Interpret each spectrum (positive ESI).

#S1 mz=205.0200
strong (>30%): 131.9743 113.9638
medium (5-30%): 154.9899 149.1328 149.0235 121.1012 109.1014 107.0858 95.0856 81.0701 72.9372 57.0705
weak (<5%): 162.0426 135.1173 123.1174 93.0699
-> Probably not a sample metabolite as such: iron adduct ion, FeC4H13N4S+. Estimated probability 0.58. tR 4.7 min.

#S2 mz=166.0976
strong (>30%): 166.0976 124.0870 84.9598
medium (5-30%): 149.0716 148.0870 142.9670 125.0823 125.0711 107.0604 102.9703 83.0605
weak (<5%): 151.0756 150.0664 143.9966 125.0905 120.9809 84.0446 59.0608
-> Mass differences fit H2O to 148.0870, C2H2O to 124.0870. Likely formula C8H11N3O ([M+H]+, ion C8H12N3O+). Estimated probability 0.87. tR 4.7 min.
Chance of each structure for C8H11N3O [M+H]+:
  N-(2,4-diaminophenyl)acetamide, CC(=O)Nc1ccc(N)cc1N (8%)
  CC(=O)Nc1cnc(C)nc1C (in silico) (5%)
  N-(2,5-dimethylpyrimidin-4-yl)acetamide, CC(=O)Nc1nc(C)ncc1C (in silico) (3%)
  something else (84%)

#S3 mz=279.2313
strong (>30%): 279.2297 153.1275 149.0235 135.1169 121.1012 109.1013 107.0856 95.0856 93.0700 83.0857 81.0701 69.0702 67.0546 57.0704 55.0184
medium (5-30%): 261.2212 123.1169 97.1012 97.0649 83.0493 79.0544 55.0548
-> Mass differences fit H2O to 261.2212. Assigned ions: 153.1275 C10H17O+, 95.0856 C7H11+, 81.0701 C6H9+, 69.0702 C5H9+. Tentatively the lipid FA 18:2;O (C18H32O3, [M+H-H2O]+). Estimated probability 0.53. tR 4.7 min.

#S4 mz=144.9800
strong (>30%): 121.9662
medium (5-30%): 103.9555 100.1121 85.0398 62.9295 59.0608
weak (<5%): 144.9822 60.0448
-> Unassigned. tR 4.7 min.

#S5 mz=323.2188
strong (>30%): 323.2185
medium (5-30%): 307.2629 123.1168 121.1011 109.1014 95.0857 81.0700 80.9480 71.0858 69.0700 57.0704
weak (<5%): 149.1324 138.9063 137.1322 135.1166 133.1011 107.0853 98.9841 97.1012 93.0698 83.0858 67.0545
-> Likely formula C17H32O4 ([M+Na]+, ion C17H32NaO4+). Another ion of the same compound would help confirm this. Estimated probability 0.84. tR 4.8 min.

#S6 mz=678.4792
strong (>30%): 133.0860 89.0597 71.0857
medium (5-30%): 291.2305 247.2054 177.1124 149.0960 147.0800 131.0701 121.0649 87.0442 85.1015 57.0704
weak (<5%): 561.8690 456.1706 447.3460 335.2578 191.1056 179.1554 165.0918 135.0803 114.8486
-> Tentatively CC(C)CCCCCCc1ccc(OCCOCCOCCOCCOCCOCCOCCOCCOCCOCCO)cc1 or a related isomer (C35H64O11, [M+NH4]+). Estimated probability 0.52. tR 4.7 min.
Chance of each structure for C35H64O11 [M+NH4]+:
  CCCCCCCCCc1ccc(OCCOCCOCCOCCOCCOCCOCCOCCOCCOCCO)cc1 (29%)
  CCCCCCC(C)(C)c1ccc(OCCOCCOCCOCCOCCOCCOCCOCCOCCOCCO)cc1 (14%)
  CC(C)C(C)CC(C)(C)c1ccc(OCCOCCOCCOCCOCCOCCOCCOCCOCCOCCO)cc1 (6%)
  CC(C)CCCCCCc1ccc(OCCOCCOCCOCCOCCOCCOCCOCCOCCOCCO)cc1 (3%)
  something else (48%)

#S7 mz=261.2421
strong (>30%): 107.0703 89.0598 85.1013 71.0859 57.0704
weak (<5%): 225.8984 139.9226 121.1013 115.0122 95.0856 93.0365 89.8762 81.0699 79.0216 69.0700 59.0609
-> [M+H]+ of C15H32O3; probably 2-(2-undecoxyethoxy)ethanol, CCCCCCCCCCCOCCOCCO or a near isomer. Estimated probability 0.74. tR 4.7 min.
Chance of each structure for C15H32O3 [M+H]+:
  2-(2-undecoxyethoxy)ethanol, CCCCCCCCCCCOCCOCCO (74%)
  something else (26%)

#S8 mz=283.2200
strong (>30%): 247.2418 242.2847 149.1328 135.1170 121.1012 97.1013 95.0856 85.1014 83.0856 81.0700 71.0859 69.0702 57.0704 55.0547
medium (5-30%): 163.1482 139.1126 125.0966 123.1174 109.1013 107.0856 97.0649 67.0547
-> Low-mass fragments fit 135.1170 C10H15+, 97.1013 C7H13+, 95.0856 C7H11+, 83.0856 C6H11+, 81.0700 C6H9+, 71.0859 C5H11+, 69.0702 C5H9+, 57.0704 C4H9+. tR 4.7 min.

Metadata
Source given for the study: environmental samples
Mass spectrometer: Q Exactive
Preparation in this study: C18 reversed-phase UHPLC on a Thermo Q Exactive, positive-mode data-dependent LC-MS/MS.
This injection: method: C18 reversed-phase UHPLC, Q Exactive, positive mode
Dataset: EMP 500 Metabolomics
Accession: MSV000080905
